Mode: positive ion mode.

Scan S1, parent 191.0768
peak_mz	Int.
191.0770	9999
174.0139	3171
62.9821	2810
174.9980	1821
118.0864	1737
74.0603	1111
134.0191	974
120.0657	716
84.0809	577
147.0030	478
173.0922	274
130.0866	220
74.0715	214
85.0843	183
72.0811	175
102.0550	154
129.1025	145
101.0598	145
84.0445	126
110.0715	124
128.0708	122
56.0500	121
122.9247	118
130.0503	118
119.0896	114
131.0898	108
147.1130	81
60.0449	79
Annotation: Small ions: 120.0657 C4H10NO3+, 74.0715 C2H8N3+. It comes off at 14 s.

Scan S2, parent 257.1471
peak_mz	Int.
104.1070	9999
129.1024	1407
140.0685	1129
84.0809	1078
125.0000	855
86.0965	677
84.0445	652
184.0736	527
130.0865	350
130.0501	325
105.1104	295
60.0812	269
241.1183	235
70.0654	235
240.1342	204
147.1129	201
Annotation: Tentative composition C10H22N2NaO4+. This spectrum alone may not be enough to confirm it. It comes off at 16 s.
Chance of each structure for C5H11NO2 [2M+Na]+: 16% VALINE, CC(C)C(N)C(=O)O; 84% not listed

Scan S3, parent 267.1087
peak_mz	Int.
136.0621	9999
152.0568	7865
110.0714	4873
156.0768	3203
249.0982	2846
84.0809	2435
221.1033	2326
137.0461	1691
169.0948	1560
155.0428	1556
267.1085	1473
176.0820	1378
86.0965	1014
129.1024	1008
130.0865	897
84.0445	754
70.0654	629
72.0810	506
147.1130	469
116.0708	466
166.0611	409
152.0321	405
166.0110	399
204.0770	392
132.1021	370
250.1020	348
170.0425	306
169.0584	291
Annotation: Mass differences fit H2O to 249.0982, CH2O2 to 221.1033. Assigned ions: 249.0982 C11H13N4O3+, 156.0768 C6H10N3O2+, 110.0714 C5H8N3+, 84.0809 C5H10N+. Likely formula C11H14N4O4 ([M+H]+, ion C11H15N4O4+). It comes off at 17 s.

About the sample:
The study covers: Bacteroides vulgatus ATCC 8482, Bacteroides uniformis, Bacteroides salanitronis DSM 18170, Bacteroides massiliensis
Instrument: Q Exactive
Preparation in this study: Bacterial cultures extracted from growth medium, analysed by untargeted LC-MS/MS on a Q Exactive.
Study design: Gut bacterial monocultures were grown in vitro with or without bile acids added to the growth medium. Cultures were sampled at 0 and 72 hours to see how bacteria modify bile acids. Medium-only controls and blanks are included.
Sample metadata: time: 72 h; strain: G010509575 | Faecalibacterium Prausnitzii ATCC 27768; material: bacterial culture; treatment: no bile acids (control)
Project: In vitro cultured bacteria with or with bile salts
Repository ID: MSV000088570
